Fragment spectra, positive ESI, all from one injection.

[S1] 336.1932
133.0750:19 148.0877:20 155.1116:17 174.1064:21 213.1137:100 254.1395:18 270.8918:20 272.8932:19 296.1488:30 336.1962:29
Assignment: Tentative composition C18H22N7+. Some main peaks are unassigned, so the spectrum may be mixed. tR 13.4 min.

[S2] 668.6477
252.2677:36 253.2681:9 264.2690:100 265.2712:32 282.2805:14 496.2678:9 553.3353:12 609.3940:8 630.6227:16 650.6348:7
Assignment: Tentatively the lipid Cer 42:1;O3 (C42H83NO4, [M+H]+). The selected precursor is its M+2 isotope peak. Estimated probability 0.51. tR 11.0 min.

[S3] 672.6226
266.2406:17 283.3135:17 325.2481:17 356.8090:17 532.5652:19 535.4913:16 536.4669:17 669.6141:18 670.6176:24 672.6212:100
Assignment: Tentative composition C42H83NNaO3+. This ion alone may not settle the call. tR 12.4 min.

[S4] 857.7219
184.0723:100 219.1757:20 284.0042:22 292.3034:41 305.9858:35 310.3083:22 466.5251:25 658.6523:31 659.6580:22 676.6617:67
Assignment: Tentatively the lipid PC O-42:2 (C50H98NO7P, [M+H]+). The selected precursor is its M+1 isotope peak. Estimated probability 0.61. tR 10.5 min.

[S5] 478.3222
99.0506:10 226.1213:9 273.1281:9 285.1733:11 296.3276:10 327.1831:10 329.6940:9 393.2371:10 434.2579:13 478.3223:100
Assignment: Tentative composition C33H40N3+. A better scan would help confirm this. tR 7.6 min.

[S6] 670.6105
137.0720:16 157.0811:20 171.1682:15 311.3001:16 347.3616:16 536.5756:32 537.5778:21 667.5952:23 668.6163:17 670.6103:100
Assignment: The ion is C42H81NNaO3+. This ion alone may not settle the call. tR 12.7 min.

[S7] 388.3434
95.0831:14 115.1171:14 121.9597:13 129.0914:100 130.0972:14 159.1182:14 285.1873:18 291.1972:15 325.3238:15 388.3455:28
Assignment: Small ions: 129.0914 C7H13O2+. tR 7.0 min.

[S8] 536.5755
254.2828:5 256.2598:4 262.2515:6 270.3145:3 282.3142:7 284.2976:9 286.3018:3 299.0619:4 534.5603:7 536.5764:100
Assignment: Tentative composition C36H74NO+. A better scan would help confirm this. tR 11.8 min.

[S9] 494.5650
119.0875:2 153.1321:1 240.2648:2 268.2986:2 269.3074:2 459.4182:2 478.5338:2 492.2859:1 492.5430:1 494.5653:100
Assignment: Tentative composition C34H72N+. tR 11.0 min.

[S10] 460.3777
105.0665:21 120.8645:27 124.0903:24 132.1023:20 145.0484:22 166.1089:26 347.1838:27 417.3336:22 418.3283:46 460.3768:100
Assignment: Tentative composition C29H50NO3+. Some main peaks are unassigned, so the spectrum may be mixed. tR 10.2 min.

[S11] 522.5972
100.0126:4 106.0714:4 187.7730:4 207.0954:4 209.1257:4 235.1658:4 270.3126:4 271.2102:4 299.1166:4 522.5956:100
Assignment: Tentative composition C36H76N+. tR 8.8 min.

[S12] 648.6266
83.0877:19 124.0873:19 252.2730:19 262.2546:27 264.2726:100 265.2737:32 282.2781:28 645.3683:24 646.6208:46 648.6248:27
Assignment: Tentative composition C42H82NO3+. Some main peaks are unassigned, so the spectrum may be mixed. tR 10.4 min.

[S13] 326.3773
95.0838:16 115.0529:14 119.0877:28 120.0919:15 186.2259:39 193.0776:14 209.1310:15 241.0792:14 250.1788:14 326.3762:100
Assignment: Tentative composition C22H48N+. A better scan would help confirm this. Some main peaks are unassigned, so the spectrum may be mixed. tR 8.0 min.

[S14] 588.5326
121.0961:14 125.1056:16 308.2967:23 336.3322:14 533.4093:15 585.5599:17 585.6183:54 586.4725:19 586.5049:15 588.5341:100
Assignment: The ion is C36H71NNaO3+. This ion alone may not settle the call. Some main peaks are unassigned, so the spectrum may be mixed. tR 12.0 min.

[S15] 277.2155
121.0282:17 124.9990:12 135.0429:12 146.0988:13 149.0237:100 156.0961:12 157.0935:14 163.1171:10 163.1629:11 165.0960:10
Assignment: Tentative composition C18H29O2+. Some main peaks are unassigned, so the spectrum may be mixed. tR 8.2 min.

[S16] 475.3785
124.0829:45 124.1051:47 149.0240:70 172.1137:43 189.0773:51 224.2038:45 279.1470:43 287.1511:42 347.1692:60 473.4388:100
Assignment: Tentative composition C30H51O4+. Some main peaks are unassigned, so the spectrum may be mixed. tR 12.7 min.

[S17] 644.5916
124.0848:33 252.2671:30[C17H34N+] 263.8228:12 264.2683:100[C18H34N+] 265.2721:26 282.2794:30[C18H36NO+] 337.1634:14 554.0667:13 560.5186:17 644.5973:62[C40H79NNaO3+ (precursor)]
Assignment: Tentatively the lipid Cer 40:1;O2 (C40H79NO3, [M+Na]+). This ion alone may not settle the call. Estimated probability 0.62. tR 13.1 min.

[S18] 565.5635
264.2653:20 282.2775:80[C18H36NO+] 282.3134:19[C19H40N+] 286.3048:14 309.3289:23 310.3102:100[C20H40NO+] 436.4809:17 520.5823:35 548.5789:19 563.4555:16
Assignment: Tentative composition C36H73N2O2+. A better scan would help confirm this. Estimated probability 0.66. tR 11.3 min.

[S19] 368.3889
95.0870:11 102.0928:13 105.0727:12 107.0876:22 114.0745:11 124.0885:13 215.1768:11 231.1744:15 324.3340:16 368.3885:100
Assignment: Tentative composition C24H50NO+. A better scan would help confirm this. tR 12.0 min.

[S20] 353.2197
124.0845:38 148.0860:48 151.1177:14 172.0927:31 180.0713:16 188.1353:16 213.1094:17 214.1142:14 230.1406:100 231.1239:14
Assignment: Small ions: 148.0860 C8H10N3+. tR 13.2 min.

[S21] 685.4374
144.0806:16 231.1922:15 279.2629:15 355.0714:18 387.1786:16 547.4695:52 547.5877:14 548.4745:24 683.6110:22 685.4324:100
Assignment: Tentative composition C42H63NaO4P+. This ion alone may not settle the call. Some main peaks are unassigned, so the spectrum may be mixed. tR 11.3 min.

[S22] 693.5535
184.0726:83 205.0889:16 240.2620:19 274.0948:18 335.2139:20 434.3349:17 551.5261:16 552.5341:100[C35H70NO3+] 553.5330:27 691.3632:23
Assignment: The ion is C37H78N2O7P+. Class: Organic phosphoric acids and derivatives. A better scan would help confirm this. Estimated probability 0.94. tR 8.2 min.

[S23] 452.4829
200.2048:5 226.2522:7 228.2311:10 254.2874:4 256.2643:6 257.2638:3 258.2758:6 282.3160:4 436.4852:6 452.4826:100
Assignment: Tentative composition C30H62NO+. tR 11.7 min.

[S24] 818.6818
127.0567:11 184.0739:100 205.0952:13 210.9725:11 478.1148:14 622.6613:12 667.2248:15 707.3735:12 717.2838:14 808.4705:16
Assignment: Tentative composition C46H94N2O7P+. The selected precursor is its M+1 isotope peak. tR 13.5 min.

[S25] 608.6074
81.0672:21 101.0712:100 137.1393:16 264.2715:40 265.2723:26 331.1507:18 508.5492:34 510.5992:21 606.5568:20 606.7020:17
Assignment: Small ions: 101.0712 C4H9N2O+. tR 13.0 min.

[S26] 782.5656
86.0949:21 106.9533:8[CO4P+] 146.9790:10 184.0727:100 577.5081:9 598.4940:9 601.4995:7 723.4967:10[C39H73NaO8P+] 780.5519:10 782.5637:12[C42H82NNaO8P+ (precursor)]
Assignment: Tentative composition C42H82NNaO8P+. Class: Glycerophospholipids. Estimated probability 0.87. tR 13.1 min.

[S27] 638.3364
215.1429:21[C15H19O+] 223.0535:18 279.1142:37[C15H20O3P+] 335.1778:23 453.1204:29[C21H27O7P2+] 509.1847:100[C25H35O7P2+] 510.1949:28[C25H36O7P2+•] 565.2452:33[C29H43O7P2+] 566.2458:18[C28H42NO7P2+] 621.3077:67[C33H51O7P2+]
Assignment: Tentative composition C33H54NO7P2+. Estimated probability 0.58. tR 9.8 min.

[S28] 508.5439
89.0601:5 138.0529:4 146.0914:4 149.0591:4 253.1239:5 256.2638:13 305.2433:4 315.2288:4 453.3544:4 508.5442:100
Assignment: Tentative composition C34H70NO+. A better scan would help confirm this. tR 8.2 min.

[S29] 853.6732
184.0739:100 185.0804:45[C9H13O4+] 579.5324:46[C37H71O4+] 792.5827:33 794.6050:81[C46H85NO7P+] 795.6048:68[C45H84N2O7P+] 796.5923:40 850.6978:30 851.6738:33 853.6768:96
Assignment: Tentative composition C49H94N2O7P+. A better scan would help confirm this. Estimated probability 0.70. tR 13.2 min.

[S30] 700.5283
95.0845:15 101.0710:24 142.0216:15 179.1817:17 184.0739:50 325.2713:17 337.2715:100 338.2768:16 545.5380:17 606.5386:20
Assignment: Tentative composition C39H75NO7P+. tR 11.7 min.

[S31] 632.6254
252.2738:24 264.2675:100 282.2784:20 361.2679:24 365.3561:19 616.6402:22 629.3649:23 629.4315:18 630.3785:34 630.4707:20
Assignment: Unassigned. tR 11.9 min.

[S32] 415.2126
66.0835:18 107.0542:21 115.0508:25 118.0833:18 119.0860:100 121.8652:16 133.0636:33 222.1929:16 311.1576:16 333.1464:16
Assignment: Tentative composition C24H31O6+. Some main peaks are unassigned, so the spectrum may be mixed. tR 6.6 min.

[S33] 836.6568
146.9825:11 172.0929:10 184.0721:84 185.0780:24 227.1991:10[C14H27O2+] 522.6308:12 600.5208:12 803.5490:11 834.6627:13 836.6580:100[C49H91NO7P+ (precursor)]
Assignment: Tentative composition C49H91NO7P+. tR 12.0 min.

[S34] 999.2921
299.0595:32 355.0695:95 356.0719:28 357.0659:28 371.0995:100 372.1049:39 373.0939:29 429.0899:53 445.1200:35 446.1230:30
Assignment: Likely siloxane background ion. Estimated probability 0.95. tR 12.4 min.

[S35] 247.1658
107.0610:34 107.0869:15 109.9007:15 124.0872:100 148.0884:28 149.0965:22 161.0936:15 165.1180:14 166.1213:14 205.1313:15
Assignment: Possibly a dimer of the ion at 124.0872. Candidate ion formulas, none certain: C11H23N2O4+ (44% of fragment height). tR 11.8 min.

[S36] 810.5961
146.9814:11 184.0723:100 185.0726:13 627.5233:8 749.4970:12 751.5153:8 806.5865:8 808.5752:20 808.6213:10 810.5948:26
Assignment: Likely formula C46H84NO8P ([M+H]+, ion C46H85NO8P+). Class: Glycerophospholipids. Estimated probability 0.75. tR 11.6 min.

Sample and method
Study organism: Pseudomonas aeruginosa group
MS platform: maXis
This injection: setting: pH 7.5; health: cystic fibrosis; material: sputum culture in artificial CF medium
Project: WinCF pH Experiments
